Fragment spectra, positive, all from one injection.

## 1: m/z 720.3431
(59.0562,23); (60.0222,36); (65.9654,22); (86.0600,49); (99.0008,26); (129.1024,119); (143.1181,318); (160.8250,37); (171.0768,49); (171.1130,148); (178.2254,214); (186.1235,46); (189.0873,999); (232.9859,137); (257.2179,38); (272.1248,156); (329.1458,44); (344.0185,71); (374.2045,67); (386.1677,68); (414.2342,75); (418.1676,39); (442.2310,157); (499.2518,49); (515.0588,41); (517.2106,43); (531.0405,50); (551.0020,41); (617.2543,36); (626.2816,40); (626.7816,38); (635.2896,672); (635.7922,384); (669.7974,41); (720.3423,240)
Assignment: Small ions: 171.1130 C8H15N2O2+, 143.1181 C7H15N2O+, 129.1024 C6H13N2O+. No confident formula. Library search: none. Energy setting: 20.

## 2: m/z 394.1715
(54.9286,68); (58.0067,143); (59.0493,283) = C3H7O+; (109.1014,230) = C8H13+; (120.0657,494); (137.0964,219) = C9H13O+; (141.0188,190) = C6H5O4+; (165.0915,999) = C10H13O2+; (171.0753,119); (183.1021,264) = C10H15O3+; (186.7924,114); (201.1125,73) = C10H17O4+; (220.9090,112); (256.8495,144); (264.8758,119); (278.0593,114); (279.2000,127); (302.0226,131); (311.7081,136); (324.3761,151); (325.1239,151); (341.1244,195) = C16H21O8+ (2 H2O + NH3 lost); (381.7583,129)
Assignment: Tentative composition C16H28NO10+. Energy setting: 20.

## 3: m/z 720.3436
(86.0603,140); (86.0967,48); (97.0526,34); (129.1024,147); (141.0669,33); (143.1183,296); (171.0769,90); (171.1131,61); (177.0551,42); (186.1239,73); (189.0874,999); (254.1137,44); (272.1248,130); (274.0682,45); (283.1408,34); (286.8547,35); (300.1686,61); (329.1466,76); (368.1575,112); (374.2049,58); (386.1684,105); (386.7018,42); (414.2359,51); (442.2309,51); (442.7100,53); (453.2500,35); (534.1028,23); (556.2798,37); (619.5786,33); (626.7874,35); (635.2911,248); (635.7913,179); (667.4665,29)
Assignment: Small ions: 171.1131 C8H15N2O2+, 171.0769 C7H11N2O3+, 143.1183 C7H15N2O+, 129.1024 C6H13N2O+, 86.0603 C4H8NO+. No confident formula. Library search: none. Energy setting: 25.

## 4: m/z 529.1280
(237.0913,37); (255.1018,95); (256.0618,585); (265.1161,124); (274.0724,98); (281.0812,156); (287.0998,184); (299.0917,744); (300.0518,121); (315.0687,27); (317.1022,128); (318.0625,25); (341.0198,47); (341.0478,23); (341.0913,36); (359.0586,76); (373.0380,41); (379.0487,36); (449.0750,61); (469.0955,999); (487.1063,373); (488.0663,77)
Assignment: Ranked ion formulas (unconfirmed): C25H25N2O9S+, score 0.42; C19H26N2NaO14+, score 0.29. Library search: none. Energy setting: 20.

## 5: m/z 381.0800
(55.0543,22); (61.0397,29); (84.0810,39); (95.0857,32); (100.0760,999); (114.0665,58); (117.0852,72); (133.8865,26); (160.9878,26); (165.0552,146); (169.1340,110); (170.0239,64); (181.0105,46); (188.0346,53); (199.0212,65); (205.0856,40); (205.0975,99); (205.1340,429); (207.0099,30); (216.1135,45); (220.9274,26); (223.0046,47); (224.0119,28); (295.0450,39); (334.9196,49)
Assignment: Tentative composition C15H18NaO10+. A better scan would help confirm this. Much of the strong signal is not assigned to this ion. Energy setting: 40.

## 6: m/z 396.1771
(59.9760,20); (72.0808,85) = C4H10N+; (85.0398,25); (99.0551,28); (107.0490,46) = C7H7O+; (113.0699,21); (114.0660,31); (119.0489,29); (120.0804,21); (135.0677,26); (136.0758,999) = C8H10NO+; (138.0552,31); (144.9806,48); (146.0604,87) = C9H8NO+; (159.0301,23); (162.9911,33); (171.0091,21); (177.0213,27); (178.2287,34); (180.1448,20); (188.0709,50) = C11H10NO2+; (192.0654,43) = C10H10NO3+; (202.0862,26); (203.0702,59) = C12H11O3+; (205.0970,50) = C11H13N2O2+; (220.0607,23); (220.0969,187) = C12H14NO3+; (221.0791,22); (233.0917,23); (234.0759,94) = C12H12NO4+; (251.1026,220) = C12H15N2O4+; (256.0495,37); (257.0335,60); (284.2953,34); (308.9355,24); (321.3520,21)
Assignment: Tentatively Tyr-Val-Asp, CC(C)C(NC(=O)C(N)Cc1ccc(O)cc1)C(=O)NC(CC(=O)O)C(=O)O or a related isomer (C18H25N3O7, [M+H]+). Energy setting: 40.

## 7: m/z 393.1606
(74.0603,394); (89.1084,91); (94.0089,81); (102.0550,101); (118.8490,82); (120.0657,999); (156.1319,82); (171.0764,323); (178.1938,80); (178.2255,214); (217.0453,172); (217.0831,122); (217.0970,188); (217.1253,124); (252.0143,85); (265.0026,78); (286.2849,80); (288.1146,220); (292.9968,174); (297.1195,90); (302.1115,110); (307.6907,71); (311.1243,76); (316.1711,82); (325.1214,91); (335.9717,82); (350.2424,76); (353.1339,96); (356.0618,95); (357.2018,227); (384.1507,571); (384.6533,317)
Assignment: Small ions: 171.0764 C7H11N2O3+, 120.0657 C4H10NO3+, 102.0550 C4H8NO2+, 74.0603 C3H8NO+. No confident formula. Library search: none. Energy setting: 20.

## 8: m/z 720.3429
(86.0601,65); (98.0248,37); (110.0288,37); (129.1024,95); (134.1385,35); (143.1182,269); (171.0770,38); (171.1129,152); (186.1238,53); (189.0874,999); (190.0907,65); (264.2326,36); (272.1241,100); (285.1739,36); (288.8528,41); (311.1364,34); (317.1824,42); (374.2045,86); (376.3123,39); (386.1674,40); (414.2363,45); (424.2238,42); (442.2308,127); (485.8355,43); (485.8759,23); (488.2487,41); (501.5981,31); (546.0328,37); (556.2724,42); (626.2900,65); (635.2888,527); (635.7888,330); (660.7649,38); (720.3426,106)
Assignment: Small ions: 171.1129 C8H15N2O2+, 143.1182 C7H15N2O+, 129.1024 C6H13N2O+, 86.0601 C4H8NO+. No confident formula. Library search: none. Energy setting: 20.

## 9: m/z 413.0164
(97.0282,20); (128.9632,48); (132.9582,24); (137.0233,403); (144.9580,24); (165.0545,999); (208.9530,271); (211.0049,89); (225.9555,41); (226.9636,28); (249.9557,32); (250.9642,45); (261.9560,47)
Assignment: Ranked ion formulas (unconfirmed): C14H16NaO9P2+, score 0.11. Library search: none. Energy setting: 50.

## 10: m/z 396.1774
(55.0543,39); (70.0289,41) = C3H4NO+; (72.0809,108) = C4H10N+; (101.0714,37); (107.0493,58) = C7H7O+; (111.1024,26); (114.0665,281) = C4H8N3O+; (119.0493,43) = C8H7O+; (120.0809,61) = C8H10N+; (136.0760,999) = C8H10NO+; (138.0552,142) = C7H8NO2+; (146.0602,126) = C9H8NO+; (167.1077,25); (188.0710,49) = C11H10NO2+; (192.0655,49) = C10H10NO3+; (202.0866,58) = C12H12NO2+; (205.0975,51) = C11H13N2O2+; (220.0970,309) = C12H14NO3+; (220.1333,54) = C13H18NO2+; (234.0760,82) = C12H12NO4+; (238.9849,55); (247.7552,28); (251.1032,246) = C12H15N2O4+; (257.0330,42); (282.9579,37); (284.2952,39); (326.9487,46); (365.8439,32); (373.6773,31)
Assignment: Tentatively Tyr-Val-Asp, CC(C)C(NC(=O)C(N)Cc1ccc(O)cc1)C(=O)NC(CC(=O)O)C(=O)O or a related isomer (C18H25N3O7, [M+H]+). Energy setting: 40.

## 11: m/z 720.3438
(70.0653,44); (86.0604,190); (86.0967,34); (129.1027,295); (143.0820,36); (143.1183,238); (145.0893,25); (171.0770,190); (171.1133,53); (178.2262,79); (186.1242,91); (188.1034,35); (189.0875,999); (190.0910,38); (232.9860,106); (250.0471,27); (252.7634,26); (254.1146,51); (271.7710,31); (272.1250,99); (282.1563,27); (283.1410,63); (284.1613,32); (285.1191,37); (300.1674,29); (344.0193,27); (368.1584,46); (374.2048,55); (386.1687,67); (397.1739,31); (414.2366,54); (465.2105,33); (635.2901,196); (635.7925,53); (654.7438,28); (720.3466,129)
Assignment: Small ions: 171.1133 C8H15N2O2+, 171.0770 C7H11N2O3+, 143.1183 C7H15N2O+, 129.1027 C6H13N2O+, 86.0604 C4H8NO+. No confident formula. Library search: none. Energy setting: 25.

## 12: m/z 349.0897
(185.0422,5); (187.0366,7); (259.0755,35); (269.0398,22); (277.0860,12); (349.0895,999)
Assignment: The ion is C15H18NaO8+. A better scan would help confirm this. Energy setting: 20.

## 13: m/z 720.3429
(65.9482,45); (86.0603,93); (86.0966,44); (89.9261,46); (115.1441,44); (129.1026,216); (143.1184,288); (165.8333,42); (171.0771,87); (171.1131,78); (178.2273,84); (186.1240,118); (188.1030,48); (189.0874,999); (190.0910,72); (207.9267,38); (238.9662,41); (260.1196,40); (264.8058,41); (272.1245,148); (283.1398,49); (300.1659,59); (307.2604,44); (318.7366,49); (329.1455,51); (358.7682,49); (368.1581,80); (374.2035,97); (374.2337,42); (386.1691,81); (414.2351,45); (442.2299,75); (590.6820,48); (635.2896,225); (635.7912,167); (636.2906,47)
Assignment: Small ions: 171.1131 C8H15N2O2+, 171.0771 C7H11N2O3+, 143.1184 C7H15N2O+, 129.1026 C6H13N2O+, 86.0603 C4H8NO+. No confident formula. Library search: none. Energy setting: 25.

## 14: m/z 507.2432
(123.0530,30); (151.0480,44) = C5H8N2NaO2+; (152.0320,64) = C5H7NNaO3+; (169.0585,90) = C5H10N2NaO3+; (248.0895,166) = C11H15NNaO4+; (265.1161,999) = C11H18N2NaO4+; (307.1505,35)
Assignment: Tentative composition C22H36N4NaO8+. A better scan would help confirm this. Energy setting: 40.

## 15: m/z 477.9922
(70.0652,82) = C4H8N+; (79.9950,40); (131.0494,43) = C9H7O+; (131.0637,55); (138.1566,35); (144.0744,36); (153.1384,39); (163.0755,61) = C10H11O2+; (174.9981,34); (199.0276,40); (204.0072,66) = C5H6N3O4S+; (225.0719,39); (226.2764,47); (227.0696,62); (244.9790,40); (246.0891,47); (248.9508,235); (256.0647,54); (262.9903,54) = C6H7N4O4S2+; (266.9616,999); (282.0479,44); (284.1662,38); (284.9722,363); (285.0690,39); (290.0323,214) = C9H9N5NaO3S+; (293.0469,44) = C13H10N4NaOS+; (295.0623,132) = C13H12N4NaOS+; (300.2989,39); (301.7236,40); (301.9630,38); (302.1038,39); (302.1392,53); (308.0428,109); (311.0577,55) = C13H12N4NaO2S+; (375.0190,127) = C13H12N4NaO4S2+; (399.7543,38)
Assignment: Tentative composition C15H13N5NaO6S3+. Energy setting: 40.

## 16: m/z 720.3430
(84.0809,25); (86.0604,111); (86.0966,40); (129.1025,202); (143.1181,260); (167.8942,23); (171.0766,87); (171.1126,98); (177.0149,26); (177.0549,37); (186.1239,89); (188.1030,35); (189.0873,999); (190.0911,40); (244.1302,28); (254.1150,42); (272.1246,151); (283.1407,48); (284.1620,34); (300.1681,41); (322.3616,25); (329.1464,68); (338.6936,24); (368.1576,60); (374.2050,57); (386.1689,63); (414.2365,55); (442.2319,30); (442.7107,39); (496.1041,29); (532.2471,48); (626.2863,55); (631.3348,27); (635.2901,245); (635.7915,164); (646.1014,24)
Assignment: Small ions: 171.1126 C8H15N2O2+, 171.0766 C7H11N2O3+, 143.1181 C7H15N2O+, 129.1025 C6H13N2O+, 86.0604 C4H8NO+. No confident formula. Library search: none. Energy setting: 25.

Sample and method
Organism listed for the study: Homo sapiens
Dataset: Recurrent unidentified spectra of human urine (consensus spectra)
